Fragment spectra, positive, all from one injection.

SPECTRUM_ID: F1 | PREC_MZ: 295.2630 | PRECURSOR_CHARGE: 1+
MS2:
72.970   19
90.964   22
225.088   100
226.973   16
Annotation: Reads as siloxane background ion. A better scan would help confirm this. Elutes at 58.5 min.

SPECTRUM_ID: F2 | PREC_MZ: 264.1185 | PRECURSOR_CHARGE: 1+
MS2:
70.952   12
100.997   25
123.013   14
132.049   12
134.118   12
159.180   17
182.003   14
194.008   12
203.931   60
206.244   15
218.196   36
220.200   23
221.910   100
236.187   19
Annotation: Formula: undetermined. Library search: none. Elutes at 58.4 min.

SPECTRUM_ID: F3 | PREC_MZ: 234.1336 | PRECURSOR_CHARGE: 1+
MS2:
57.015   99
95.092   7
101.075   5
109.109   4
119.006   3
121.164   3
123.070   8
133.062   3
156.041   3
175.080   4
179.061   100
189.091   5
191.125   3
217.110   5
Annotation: Tentative composition C10H20NO5+. Another ion of the same compound would help confirm this. Some main peaks are unassigned, so the spectrum may be mixed. Elutes at 58.4 min.

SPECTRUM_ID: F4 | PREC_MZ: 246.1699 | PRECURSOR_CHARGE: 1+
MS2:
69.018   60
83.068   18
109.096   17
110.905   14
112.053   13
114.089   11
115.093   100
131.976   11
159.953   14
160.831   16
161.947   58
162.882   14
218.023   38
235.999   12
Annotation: Tentative composition C12H24NO4+. Some main peaks are unassigned, so the spectrum may be mixed. Elutes at 58.3 min.

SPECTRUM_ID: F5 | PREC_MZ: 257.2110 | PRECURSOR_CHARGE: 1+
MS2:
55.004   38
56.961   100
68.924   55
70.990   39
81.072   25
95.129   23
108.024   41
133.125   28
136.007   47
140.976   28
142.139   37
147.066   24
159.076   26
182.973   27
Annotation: Formula: undetermined. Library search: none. Elutes at 58.4 min.

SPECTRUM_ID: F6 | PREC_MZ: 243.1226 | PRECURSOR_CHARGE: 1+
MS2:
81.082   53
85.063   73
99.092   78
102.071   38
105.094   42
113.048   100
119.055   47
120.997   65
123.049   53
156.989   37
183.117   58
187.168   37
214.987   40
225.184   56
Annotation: Tentative composition C12H19O5+. Another ion of the same compound would help confirm this. Some main peaks are unassigned, so the spectrum may be mixed. Elutes at 58.4 min.

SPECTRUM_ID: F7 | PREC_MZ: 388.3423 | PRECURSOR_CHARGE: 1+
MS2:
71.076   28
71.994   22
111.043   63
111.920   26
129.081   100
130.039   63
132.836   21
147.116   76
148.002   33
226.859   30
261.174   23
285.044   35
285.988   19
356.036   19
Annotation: Tentative composition C22H46NO4+. Some main peaks are unassigned, so the spectrum may be mixed. Elutes at 58.4 min.

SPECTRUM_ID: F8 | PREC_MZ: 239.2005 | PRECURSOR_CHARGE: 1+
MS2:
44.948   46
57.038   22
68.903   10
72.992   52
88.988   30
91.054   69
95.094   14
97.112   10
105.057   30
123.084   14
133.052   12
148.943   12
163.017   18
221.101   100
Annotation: Tentative composition C15H27O2+. Some main peaks are unassigned, so the spectrum may be mixed. Elutes at 58.4 min.

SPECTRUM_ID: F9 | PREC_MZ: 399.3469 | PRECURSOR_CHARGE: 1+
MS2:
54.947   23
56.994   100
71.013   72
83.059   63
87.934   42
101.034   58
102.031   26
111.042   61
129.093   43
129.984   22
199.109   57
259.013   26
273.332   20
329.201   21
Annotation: Tentative composition C24H47O4+. Some main peaks are unassigned, so the spectrum may be mixed. Elutes at 58.4 min.

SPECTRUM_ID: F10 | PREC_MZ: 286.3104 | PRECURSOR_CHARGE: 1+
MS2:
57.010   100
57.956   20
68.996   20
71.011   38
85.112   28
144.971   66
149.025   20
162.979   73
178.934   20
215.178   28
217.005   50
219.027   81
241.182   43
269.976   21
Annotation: Tentative composition C18H40NO+. Some main peaks are unassigned, so the spectrum may be mixed. Elutes at 58.4 min.

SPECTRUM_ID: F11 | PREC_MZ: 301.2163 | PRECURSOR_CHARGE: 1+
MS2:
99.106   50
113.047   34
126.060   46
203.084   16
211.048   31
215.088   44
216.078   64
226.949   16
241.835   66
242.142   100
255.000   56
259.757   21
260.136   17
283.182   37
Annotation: Losses from the precursor: C3H9N to 242.142. Formula: undetermined. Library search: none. Elutes at 58.4 min.

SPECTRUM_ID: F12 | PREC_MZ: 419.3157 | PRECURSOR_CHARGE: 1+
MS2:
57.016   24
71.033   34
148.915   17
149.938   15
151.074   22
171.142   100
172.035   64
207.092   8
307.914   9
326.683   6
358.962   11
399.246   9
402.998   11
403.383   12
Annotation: Tentative composition C26H43O4+. Some main peaks are unassigned, so the spectrum may be mixed. Elutes at 58.4 min.

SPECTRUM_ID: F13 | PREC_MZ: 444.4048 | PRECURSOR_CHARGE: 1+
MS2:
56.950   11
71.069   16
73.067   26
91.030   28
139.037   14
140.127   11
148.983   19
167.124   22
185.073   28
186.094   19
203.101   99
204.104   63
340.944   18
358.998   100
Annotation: Tentative composition C26H54NO4+. A better scan would help confirm this. Some main peaks are unassigned, so the spectrum may be mixed. Elutes at 58.5 min.

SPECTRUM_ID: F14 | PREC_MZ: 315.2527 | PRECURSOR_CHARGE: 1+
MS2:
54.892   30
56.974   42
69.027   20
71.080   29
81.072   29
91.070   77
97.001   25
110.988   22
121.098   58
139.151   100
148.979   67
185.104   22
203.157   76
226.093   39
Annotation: Tentative composition C18H35O4+. A better scan would help confirm this. Some main peaks are unassigned, so the spectrum may be mixed. Elutes at 58.4 min.

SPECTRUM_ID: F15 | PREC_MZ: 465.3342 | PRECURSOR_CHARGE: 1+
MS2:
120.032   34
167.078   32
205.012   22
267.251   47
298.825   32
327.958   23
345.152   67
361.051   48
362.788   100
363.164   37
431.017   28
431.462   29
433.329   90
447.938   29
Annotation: Tentative composition C26H50KO4+. Another ion of the same compound would help confirm this. Some main peaks are unassigned, so the spectrum may be mixed. Elutes at 58.4 min.

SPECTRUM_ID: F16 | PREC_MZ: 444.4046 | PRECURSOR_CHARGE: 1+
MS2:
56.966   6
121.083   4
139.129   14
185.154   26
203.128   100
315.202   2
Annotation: Tentative composition C26H54NO4+. Likely class: Fatty Acyls. Elutes at 58.4 min.
Assigned peaks: m/z 203.128 C10H19O4+; m/z 185.154 C11H21O2+
Ranked candidates for C26H50O4 [M+NH4]+: Dioctyl sebacate, CCCCCCCCOC(=O)CCCCCCCCC(=O)OCCCCCCCC: 11%; 10-O-octan-2-yl 1-O-octyl decanedioate, CCCCCCCCOC(=O)CCCCCCCCC(=O)OC(C)CCCCCC: 4%; 5-O-hexadecyl 1-O-pentyl pentanedioate, CCCCCCCCCCCCCCCCOC(=O)CCCC(=O)OCCCCC: 4%; 1-O-decyl 10-O-hexan-2-yl decanedioate, CCCCCCCCCCOC(=O)CCCCCCCCC(=O)OC(C)CCCC: 3%; 10-O-decan-2-yl 1-O-hexyl decanedioate, CCCCCCCCC(C)OC(=O)CCCCCCCCC(=O)OCCCCCC: 3%; none of these: 75%

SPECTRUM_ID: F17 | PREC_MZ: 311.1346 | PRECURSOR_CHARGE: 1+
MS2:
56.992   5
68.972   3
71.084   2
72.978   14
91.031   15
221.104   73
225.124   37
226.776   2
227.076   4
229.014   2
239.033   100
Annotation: Reads as siloxane background ion. A better scan would help confirm this. Elutes at 58.3 min.

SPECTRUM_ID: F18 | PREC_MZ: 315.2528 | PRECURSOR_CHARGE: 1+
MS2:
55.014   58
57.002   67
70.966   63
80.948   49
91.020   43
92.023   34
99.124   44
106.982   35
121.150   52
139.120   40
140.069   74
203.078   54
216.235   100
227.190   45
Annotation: Tentative composition C18H35O4+. A better scan would help confirm this. Some main peaks are unassigned, so the spectrum may be mixed. Elutes at 58.4 min.

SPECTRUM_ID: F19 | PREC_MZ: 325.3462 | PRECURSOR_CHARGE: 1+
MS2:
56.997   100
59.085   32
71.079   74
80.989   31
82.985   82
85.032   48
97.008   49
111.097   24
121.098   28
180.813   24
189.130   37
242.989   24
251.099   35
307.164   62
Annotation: Formula: undetermined. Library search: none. Elutes at 58.4 min.

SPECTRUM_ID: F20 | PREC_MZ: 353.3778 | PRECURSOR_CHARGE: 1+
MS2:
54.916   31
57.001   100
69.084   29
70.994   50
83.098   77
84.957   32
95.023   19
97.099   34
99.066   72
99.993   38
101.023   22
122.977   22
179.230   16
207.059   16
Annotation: Formula: undetermined. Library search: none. Elutes at 58.4 min.

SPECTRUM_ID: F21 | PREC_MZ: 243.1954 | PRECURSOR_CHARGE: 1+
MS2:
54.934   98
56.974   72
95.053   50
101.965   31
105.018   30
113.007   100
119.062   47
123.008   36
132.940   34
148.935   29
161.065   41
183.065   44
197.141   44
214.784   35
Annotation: Formula: undetermined. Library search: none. Elutes at 58.4 min.

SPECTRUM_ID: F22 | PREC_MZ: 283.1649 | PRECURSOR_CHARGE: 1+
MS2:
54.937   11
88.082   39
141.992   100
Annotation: Tentative composition C14H23N2O4+. A better scan would help confirm this. Some main peaks are unassigned, so the spectrum may be mixed. Elutes at 58.4 min.

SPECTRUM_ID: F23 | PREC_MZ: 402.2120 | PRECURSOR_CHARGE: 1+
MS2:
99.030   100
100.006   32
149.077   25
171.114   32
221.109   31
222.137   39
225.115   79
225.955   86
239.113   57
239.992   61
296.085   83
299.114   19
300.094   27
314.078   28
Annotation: Reads as siloxane background ion. A better scan would help confirm this. Elutes at 58.5 min.

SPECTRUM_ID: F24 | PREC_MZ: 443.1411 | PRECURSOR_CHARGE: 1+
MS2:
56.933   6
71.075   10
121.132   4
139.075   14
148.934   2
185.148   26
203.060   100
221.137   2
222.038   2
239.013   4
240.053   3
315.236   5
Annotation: Formula candidates: C17H23N4O10+ 0.14. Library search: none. Elutes at 58.3 min.

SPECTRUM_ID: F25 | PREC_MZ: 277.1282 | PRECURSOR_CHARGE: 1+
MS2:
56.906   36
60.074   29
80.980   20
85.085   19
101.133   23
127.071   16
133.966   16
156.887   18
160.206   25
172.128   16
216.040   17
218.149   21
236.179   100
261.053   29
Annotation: Tentative composition C12H21O7+. Some main peaks are unassigned, so the spectrum may be mixed. Elutes at 58.4 min.

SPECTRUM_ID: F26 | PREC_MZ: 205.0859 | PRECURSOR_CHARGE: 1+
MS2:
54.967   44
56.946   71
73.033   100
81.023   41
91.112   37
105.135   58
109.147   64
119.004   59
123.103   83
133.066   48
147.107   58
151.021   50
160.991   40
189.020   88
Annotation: Tentative composition C12H13O3+. Some main peaks are unassigned, so the spectrum may be mixed. Elutes at 58.4 min.

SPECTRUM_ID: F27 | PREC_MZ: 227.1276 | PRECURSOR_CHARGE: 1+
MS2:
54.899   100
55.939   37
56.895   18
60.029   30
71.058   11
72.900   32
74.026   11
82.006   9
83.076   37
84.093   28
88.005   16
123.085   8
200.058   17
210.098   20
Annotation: Ion formula C12H19O4+; adduct and structure open. A better scan would help confirm this. Some main peaks are unassigned, so the spectrum may be mixed. Elutes at 58.5 min.

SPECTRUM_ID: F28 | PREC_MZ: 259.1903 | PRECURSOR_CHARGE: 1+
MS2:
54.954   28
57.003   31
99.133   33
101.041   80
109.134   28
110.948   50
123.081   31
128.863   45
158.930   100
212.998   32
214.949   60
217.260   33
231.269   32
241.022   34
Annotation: Formula: undetermined. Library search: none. Elutes at 58.3 min.

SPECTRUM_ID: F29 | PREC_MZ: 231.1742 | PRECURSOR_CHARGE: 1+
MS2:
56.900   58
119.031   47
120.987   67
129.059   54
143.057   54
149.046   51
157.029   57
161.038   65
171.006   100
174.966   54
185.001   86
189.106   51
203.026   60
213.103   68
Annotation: Tentative composition C16H23O+. Another ion of the same compound would help confirm this. Elutes at 58.4 min.

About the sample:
Organism: Homo sapiens
Instrument: Orbitrap Eclipse
Sample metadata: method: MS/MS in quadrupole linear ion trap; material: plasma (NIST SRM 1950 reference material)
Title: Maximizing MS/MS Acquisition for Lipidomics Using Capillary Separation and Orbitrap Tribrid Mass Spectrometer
